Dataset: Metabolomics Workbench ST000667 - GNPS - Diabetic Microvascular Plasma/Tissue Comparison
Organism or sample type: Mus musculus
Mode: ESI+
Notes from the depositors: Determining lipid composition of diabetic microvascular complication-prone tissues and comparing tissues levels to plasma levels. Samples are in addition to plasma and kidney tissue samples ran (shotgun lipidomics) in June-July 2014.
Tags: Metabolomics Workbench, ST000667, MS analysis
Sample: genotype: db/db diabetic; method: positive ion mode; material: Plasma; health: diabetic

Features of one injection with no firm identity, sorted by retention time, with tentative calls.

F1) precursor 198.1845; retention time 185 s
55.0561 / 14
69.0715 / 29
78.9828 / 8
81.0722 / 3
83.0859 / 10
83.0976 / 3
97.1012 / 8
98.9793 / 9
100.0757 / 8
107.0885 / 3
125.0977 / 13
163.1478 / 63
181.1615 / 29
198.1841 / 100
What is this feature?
Precursor loses H2O + NH3 to 163.1478. Small ions: 97.1012 C7H13+, 83.0859 C6H11+.

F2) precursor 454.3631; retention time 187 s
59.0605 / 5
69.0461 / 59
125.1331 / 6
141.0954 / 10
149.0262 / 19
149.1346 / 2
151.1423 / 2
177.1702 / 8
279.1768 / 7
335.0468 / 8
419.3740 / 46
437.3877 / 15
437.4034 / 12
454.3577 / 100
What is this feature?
Small ions: 125.1331 C9H17+, 59.0605 C2H7N2+.

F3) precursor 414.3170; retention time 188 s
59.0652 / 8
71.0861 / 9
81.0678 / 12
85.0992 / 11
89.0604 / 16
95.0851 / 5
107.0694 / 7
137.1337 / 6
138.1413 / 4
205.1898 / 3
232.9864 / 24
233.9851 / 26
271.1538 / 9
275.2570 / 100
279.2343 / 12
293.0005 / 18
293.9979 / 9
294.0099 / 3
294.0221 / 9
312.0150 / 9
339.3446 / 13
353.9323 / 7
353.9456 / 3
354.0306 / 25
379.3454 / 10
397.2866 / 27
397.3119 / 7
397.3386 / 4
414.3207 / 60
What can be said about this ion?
Small ions: 137.1337 C10H17+, 95.0851 C7H11+, 89.0604 C4H9O2+, 71.0861 C5H11+.

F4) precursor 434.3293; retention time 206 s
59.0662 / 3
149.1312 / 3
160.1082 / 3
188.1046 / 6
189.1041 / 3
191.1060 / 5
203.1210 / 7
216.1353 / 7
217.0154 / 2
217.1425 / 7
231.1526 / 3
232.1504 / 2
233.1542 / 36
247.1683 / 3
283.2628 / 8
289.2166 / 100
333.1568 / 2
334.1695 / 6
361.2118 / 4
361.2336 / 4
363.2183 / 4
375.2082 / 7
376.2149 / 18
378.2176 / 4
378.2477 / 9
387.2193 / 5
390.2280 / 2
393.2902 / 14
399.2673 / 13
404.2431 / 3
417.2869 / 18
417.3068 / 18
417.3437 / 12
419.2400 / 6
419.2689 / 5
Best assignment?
Formula candidates: C23H48NO4S+ (score 0.13, explains 39%). Precursor loses NH3 to 417.3068.

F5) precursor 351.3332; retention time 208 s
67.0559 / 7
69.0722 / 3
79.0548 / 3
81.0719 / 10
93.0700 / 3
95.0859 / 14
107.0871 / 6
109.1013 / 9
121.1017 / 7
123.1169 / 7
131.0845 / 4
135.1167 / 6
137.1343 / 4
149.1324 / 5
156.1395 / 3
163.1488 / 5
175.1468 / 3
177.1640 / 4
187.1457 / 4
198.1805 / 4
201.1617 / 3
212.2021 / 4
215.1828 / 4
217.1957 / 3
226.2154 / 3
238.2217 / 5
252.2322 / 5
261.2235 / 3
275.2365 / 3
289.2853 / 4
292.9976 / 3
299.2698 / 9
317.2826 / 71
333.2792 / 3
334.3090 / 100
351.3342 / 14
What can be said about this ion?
Precursor loses NH3 to 334.3090. Small ions: 149.1324 C11H17+, 135.1167 C10H15+, 123.1169 C9H15+, 121.1017 C9H13+, 109.1013 C8H13+, 95.0859 C7H11+.

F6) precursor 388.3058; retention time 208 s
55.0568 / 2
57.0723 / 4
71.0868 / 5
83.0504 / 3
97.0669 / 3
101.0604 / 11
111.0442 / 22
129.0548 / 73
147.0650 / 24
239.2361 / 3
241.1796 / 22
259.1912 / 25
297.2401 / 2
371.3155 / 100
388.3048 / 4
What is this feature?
Small ions: 101.0604 C5H9O2+, 71.0868 C5H11+.

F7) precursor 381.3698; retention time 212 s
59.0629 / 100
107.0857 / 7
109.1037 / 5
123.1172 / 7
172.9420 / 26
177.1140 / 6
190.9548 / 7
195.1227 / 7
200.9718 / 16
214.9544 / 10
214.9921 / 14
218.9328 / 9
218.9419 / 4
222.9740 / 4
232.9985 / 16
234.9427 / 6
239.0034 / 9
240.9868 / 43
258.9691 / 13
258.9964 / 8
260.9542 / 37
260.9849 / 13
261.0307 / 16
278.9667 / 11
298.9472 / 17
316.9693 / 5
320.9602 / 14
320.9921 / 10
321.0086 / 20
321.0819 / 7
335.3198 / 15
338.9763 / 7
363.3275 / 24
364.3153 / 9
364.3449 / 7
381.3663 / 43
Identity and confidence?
Small ions: 123.1172 C9H15+, 107.0857 C8H11+.

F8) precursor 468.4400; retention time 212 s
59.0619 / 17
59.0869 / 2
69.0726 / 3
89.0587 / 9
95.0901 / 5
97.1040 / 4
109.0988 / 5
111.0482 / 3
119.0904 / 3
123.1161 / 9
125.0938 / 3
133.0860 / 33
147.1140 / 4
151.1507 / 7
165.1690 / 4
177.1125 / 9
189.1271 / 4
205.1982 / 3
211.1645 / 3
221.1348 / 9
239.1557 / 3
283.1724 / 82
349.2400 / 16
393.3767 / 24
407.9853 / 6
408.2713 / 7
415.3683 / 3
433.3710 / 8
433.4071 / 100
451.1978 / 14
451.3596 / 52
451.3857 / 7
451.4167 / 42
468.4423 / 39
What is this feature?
Precursor loses NH3 to 451.4167, H2O + NH3 to 433.4071.

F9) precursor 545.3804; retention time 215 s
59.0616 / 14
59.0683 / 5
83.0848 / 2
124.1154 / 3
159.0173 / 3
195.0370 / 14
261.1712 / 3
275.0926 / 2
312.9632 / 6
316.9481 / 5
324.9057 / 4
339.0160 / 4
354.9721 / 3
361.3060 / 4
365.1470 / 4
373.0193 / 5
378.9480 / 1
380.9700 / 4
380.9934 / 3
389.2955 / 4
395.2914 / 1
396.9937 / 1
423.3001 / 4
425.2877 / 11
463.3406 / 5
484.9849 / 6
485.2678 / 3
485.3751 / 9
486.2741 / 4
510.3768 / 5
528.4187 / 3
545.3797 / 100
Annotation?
Best ion formula, uncertain: C28H58KO7+. Another ion of the same compound would help confirm this.

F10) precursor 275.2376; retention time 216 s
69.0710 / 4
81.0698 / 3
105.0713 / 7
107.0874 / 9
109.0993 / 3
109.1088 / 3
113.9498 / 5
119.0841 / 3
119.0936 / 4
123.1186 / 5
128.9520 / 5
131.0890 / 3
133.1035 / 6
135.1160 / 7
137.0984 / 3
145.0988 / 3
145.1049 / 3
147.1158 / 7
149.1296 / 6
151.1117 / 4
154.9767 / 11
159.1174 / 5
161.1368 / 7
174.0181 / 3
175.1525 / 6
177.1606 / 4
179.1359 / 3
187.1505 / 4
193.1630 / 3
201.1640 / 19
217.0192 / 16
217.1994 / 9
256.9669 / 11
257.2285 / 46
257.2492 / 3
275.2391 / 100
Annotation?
Best ion formula, uncertain: C19H31O+.

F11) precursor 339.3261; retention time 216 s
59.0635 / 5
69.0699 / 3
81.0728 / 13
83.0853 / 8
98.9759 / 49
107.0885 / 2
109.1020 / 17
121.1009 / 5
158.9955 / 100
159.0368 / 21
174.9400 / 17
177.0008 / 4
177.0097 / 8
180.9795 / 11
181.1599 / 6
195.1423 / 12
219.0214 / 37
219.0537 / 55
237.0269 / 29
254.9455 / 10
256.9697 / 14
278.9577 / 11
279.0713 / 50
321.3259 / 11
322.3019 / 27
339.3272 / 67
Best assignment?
Precursor loses NH3 to 322.3019. Small ions: 109.1020 C8H13+, 83.0853 C6H11+.

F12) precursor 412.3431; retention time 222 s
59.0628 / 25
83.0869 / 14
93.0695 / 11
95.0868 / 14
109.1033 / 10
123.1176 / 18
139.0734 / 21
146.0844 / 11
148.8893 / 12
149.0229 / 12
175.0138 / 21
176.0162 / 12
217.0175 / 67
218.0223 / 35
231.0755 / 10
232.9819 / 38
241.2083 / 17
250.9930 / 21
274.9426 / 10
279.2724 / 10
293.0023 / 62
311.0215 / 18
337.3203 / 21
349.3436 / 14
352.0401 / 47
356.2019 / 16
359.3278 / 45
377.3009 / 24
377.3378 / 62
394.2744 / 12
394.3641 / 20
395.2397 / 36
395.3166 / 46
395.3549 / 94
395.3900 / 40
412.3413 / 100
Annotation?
Precursor loses NH3 to 395.3166. Small ions: 123.1176 C9H15+, 95.0868 C7H11+, 93.0695 C7H9+.

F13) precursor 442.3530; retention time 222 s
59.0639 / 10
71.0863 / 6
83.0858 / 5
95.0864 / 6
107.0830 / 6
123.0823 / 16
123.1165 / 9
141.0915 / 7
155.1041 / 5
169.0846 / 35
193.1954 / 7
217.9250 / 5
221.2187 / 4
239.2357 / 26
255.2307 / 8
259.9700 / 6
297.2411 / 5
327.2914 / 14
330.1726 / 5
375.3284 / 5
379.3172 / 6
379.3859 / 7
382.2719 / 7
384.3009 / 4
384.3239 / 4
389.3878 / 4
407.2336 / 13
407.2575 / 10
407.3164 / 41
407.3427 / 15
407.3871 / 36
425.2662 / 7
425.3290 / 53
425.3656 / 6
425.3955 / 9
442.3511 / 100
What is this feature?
Best ion formula, uncertain: C25H48NO5+.

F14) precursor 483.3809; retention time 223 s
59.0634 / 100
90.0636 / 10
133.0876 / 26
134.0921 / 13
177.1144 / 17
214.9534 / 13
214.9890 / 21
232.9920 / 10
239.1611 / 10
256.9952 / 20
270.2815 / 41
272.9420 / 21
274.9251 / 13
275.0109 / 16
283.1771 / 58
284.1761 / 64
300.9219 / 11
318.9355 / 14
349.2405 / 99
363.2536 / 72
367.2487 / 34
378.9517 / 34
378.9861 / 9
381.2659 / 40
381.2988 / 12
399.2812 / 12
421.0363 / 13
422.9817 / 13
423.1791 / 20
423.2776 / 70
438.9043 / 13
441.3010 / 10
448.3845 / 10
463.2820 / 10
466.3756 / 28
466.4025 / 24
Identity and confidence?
Best ion formula, uncertain: C27H51N2O5+. Another ion of the same compound would help confirm this.

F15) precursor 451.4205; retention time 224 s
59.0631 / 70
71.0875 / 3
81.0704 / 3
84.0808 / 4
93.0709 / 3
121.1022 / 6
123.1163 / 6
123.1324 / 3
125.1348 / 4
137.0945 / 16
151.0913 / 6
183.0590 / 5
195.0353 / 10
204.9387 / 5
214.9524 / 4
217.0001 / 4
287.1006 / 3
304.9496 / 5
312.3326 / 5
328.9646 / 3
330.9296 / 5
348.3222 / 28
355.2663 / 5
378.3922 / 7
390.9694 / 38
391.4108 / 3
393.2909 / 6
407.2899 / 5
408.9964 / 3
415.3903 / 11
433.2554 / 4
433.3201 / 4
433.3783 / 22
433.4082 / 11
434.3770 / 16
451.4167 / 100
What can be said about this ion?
Small ions: 121.1022 C9H13+, 84.0808 C5H10N+.

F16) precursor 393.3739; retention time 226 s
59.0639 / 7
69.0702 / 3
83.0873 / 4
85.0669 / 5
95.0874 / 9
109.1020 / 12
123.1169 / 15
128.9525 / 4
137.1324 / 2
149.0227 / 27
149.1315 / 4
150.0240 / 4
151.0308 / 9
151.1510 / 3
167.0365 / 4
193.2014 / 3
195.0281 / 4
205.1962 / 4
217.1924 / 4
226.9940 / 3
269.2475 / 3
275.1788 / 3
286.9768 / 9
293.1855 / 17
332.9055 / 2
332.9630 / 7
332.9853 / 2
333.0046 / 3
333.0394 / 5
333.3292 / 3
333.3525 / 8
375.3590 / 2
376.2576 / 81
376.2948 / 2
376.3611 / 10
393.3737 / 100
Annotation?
Best ion formula, uncertain: C26H49O2+. A better scan would help confirm this.
